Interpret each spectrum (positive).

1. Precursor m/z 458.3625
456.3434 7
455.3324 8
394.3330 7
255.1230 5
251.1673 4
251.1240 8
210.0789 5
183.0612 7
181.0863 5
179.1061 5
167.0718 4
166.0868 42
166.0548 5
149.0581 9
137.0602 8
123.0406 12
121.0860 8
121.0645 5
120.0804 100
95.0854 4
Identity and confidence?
Main product ions: 166.0868 C9H12NO2+, 137.0602 C8H9O2+, 120.0804 C8H10N+. A weak lead: FA 20:1 amide of phenylalanine, C29H47NO3, [M+H]+. Confidence 0.62. Elutes at 571 s.

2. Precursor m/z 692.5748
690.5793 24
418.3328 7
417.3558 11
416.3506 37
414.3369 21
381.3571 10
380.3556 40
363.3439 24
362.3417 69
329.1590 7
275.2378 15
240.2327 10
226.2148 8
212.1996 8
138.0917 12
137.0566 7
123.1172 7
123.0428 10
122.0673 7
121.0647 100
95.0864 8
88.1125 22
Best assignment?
Fragments with one fitting formula: 138.0917 C8H12NO+, 123.1172 C9H15+, 121.0647 C8H9O+, 88.1125 C5H14N+. Formula: undetermined. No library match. Elutes at 577 s.

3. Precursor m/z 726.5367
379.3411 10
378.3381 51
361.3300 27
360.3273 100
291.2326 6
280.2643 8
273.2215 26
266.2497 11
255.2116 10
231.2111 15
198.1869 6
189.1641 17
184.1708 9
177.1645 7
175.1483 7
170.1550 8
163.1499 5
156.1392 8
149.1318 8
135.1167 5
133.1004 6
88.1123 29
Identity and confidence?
Fragments with one fitting formula: 135.1167 C10H15+, 88.1123 C5H14N+. Formula: undetermined. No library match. Elutes at 579 s.

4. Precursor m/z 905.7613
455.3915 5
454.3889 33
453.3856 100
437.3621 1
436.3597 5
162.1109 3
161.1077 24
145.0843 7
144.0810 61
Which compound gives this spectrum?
Ion formula probably C60H97N4O2+. This ion alone may not settle the call. Elutes at 579 s.

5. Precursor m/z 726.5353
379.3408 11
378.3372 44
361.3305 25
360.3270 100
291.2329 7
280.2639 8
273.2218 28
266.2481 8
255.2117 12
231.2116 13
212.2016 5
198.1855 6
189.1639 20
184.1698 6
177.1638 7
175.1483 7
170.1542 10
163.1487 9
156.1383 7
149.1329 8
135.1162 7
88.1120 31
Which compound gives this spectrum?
Fragments with one fitting formula: 170.1542 C10H20NO+, 163.1487 C12H19+, 156.1383 C9H18NO+, 149.1329 C11H17+, 88.1120 C5H14N+. Formula: undetermined. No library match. Elutes at 581 s.

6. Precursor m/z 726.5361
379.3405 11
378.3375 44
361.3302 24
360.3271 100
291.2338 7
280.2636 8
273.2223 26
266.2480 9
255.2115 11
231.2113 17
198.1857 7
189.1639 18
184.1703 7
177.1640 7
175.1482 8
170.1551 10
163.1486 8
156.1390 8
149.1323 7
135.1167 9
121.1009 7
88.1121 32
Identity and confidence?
Fragments with one fitting formula: 163.1486 C12H19+, 149.1323 C11H17+, 135.1167 C10H15+, 121.1009 C9H13+, 88.1121 C5H14N+. Formula: undetermined. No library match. Elutes at 583 s.

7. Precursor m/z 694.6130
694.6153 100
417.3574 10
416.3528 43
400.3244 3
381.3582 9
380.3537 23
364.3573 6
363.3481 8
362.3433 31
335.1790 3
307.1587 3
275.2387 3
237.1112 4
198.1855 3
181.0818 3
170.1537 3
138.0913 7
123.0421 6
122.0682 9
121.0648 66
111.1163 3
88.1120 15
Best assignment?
Fragments with one fitting formula: 138.0913 C8H12NO+, 121.0648 C8H9O+, 88.1120 C5H14N+. Formula: undetermined. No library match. Elutes at 586 s.

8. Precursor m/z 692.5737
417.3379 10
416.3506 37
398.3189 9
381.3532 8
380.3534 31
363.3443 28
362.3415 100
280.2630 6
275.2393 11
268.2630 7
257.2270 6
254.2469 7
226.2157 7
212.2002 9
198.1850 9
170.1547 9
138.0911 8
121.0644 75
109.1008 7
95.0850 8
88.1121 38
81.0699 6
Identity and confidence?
Fragments with one fitting formula: 138.0911 C8H12NO+, 121.0644 C8H9O+, 109.1008 C8H13+, 95.0850 C7H11+, 88.1121 C5H14N+, 81.0699 C6H9+. Formula: undetermined. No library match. Elutes at 596 s.

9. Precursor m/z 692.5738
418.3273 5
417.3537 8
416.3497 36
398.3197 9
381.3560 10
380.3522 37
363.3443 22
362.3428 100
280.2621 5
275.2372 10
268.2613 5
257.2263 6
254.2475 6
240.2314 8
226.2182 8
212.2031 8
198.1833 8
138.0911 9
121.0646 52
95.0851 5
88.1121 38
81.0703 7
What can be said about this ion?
Fragments with one fitting formula: 138.0911 C8H12NO+, 121.0646 C8H9O+, 95.0851 C7H11+, 88.1121 C5H14N+, 81.0703 C6H9+. Formula: undetermined. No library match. Elutes at 598 s.

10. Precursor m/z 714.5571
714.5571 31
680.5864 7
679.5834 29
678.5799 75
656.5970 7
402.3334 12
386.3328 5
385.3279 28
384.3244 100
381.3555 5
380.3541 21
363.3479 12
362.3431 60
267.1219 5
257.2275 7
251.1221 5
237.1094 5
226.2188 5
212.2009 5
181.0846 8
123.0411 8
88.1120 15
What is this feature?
Losses from the precursor: HCl to 678.5799. Fragments with one fitting formula: 88.1120 C5H14N+. Formula: undetermined. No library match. Elutes at 601 s.

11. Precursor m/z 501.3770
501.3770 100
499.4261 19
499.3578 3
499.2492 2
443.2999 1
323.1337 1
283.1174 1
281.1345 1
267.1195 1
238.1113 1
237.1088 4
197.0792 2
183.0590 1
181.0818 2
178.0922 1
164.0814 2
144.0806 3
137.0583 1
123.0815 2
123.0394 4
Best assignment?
Fragments with one fitting formula: 164.0814 C8H10N3O+, 144.0806 C10H10N+. Formula: undetermined. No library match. Elutes at 602 s.

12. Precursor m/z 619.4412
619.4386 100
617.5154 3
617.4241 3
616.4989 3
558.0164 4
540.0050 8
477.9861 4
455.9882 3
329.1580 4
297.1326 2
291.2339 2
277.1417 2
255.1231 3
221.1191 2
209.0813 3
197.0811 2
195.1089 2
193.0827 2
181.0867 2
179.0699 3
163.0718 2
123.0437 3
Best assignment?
Fragments with one fitting formula: 123.0437 C7H7O2+. Formula: undetermined. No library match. Elutes at 610 s.

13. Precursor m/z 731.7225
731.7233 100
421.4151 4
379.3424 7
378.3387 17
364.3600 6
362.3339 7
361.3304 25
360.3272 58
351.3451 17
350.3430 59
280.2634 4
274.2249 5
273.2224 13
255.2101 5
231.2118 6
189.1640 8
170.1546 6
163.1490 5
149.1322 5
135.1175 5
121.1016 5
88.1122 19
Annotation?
Fragments with one fitting formula: 149.1322 C11H17+, 121.1016 C9H13+, 88.1122 C5H14N+. Formula: undetermined. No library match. Elutes at 611 s.

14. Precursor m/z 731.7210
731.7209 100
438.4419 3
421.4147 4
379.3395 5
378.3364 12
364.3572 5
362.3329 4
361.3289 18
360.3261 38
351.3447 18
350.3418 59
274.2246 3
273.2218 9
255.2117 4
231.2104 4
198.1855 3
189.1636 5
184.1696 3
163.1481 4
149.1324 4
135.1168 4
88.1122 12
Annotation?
Fragments with one fitting formula: 163.1481 C12H19+, 149.1324 C11H17+, 135.1168 C10H15+, 88.1122 C5H14N+. Formula: undetermined. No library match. Elutes at 612 s.

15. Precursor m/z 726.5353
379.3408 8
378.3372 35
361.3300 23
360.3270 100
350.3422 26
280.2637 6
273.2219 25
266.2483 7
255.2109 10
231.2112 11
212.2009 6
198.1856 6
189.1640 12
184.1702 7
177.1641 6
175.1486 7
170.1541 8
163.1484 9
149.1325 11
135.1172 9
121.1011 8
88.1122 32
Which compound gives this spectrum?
Fragments with one fitting formula: 170.1541 C10H20NO+, 163.1484 C12H19+, 149.1325 C11H17+, 135.1172 C10H15+, 121.1011 C9H13+, 88.1122 C5H14N+. Formula: undetermined. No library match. Elutes at 615 s.

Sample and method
MS platform: maXis
Study design: Crude synthetic mixtures of N-acyl amides, made with fatty acids of different chain lengths and unsaturation, were analysed by LC-MS/MS. The spectra serve as reference standards for reverse metabolomics searches of public datasets. There is no biological comparison.
Preparation in this study: Fatty acids chemically coupled to amines; crude mixtures analysed by LC-MS/MS on a Bruker maXis Q-ToF in positive mode, Kinetex polar C18 column, water/acetonitrile with 0.1% formic acid gradient.
Sample: run type: standard; material: synthetic N-acyl amide mixture from C20:1 fatty acid; method: LC-MS/MS positive mode, maXis Q-ToF
Project: Synthetic mixtures of acyl amides
